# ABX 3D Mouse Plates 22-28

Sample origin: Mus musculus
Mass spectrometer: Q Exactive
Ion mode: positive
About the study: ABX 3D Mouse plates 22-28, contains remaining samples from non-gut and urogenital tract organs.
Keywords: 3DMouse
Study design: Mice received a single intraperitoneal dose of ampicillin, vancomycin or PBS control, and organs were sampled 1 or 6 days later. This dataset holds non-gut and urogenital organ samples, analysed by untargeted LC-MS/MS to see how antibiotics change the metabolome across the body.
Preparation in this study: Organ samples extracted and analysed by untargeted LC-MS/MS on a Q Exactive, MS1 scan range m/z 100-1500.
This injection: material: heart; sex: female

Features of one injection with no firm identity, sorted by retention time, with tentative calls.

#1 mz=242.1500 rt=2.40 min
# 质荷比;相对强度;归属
58.066;15;
81.070;16;
87.056;79;C3H7N2O+
100.112;672;C6H14N+
102.091;36;C5H12NO+
115.050;52;C4H7N2O2+
123.117;17;
128.106;12;
164.107;11;
182.118;57;C10H16NO2+
196.145;49;C10H18N3O+
200.128;171;C10H18NO3+
201.132;19;
202.107;11;
202.797;10;
214.154;39;C10H20N3O2+
239.852;10;
242.150;999;precursor
ID: Likely formula C11H19N3O3 ([M+H]+, ion C11H20N3O3+).

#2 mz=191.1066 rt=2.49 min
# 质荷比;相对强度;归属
79.055;175;C6H7+
81.034;249;C5H5O+
91.054;186;C7H7+
93.070;450;C7H9+
107.085;179;C8H11+
117.070;288;C9H9+
119.086;204;C9H11+
131.086;688;C10H11+
133.065;163;C9H9O+
135.080;178;C9H11O+
145.065;244;C10H9O+
145.101;549;C11H13+
147.080;270;C10H11O+
149.060;194;C9H9O2+
163.112;242;C11H15O+
167.977;163;
173.097;196;C12H13O+
191.106;999;precursor
ID: The ion is C12H15O2+. A better scan would help confirm this.

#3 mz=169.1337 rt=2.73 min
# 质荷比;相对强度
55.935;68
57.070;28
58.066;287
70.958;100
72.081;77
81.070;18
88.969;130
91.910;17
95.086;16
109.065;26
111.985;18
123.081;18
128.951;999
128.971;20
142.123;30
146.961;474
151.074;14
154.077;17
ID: By mass alone: 72.081 C4H10N+, 58.066 C3H8N+.

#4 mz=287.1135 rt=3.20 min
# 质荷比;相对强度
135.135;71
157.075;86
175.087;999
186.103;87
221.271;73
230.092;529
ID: Candidate ion formulas, none certain: C14H15N4O3+, score 0.83. Top candidate: [M+H]+ of C14H14N4O3. Assuming C14H15N4O3+: fragments: 230.092 C12H12N3O2+, 186.103 C11H12N3+, 175.087 C10H11N2O+, 157.075 C10H9N2+.

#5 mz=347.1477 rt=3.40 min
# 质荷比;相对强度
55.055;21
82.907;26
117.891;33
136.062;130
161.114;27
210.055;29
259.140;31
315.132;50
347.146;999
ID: By mass alone: 136.062 C5H6N5+, 55.055 C4H7+.

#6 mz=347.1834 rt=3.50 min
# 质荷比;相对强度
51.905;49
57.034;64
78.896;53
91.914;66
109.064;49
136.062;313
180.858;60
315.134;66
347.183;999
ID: By mass alone: 136.062 C5H6N5+, 109.064 C7H9O+, 57.034 C3H5O+.

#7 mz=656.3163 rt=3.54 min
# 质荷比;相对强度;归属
70.065;89;C4H8N+
72.081;77;C4H10N+
84.081;136;C5H10N+
86.097;420;C5H12N+
87.100;99;
104.107;999;C5H14NO+
140.987;74;
184.074;96;
237.862;73;
286.144;68;C17H20NO3+
451.176;67;
549.529;73;
630.302;72;
ID: Ion formula probably C30H52NNaO11P+. This ion alone may not settle the call.

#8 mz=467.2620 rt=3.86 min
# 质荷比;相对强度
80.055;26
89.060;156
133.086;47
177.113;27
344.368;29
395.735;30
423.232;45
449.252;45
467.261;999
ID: Precursor loses H2O to 449.252. Candidate ion formulas, none certain: C25H39O8+, score 0.54. Top candidate: [M+H]+ of C25H38O8. Assuming C25H39O8+: main product ions: 449.252 C25H37O7+, 177.113 C8H17O4+, 133.086 C6H13O3+, 89.060 C4H9O2+.
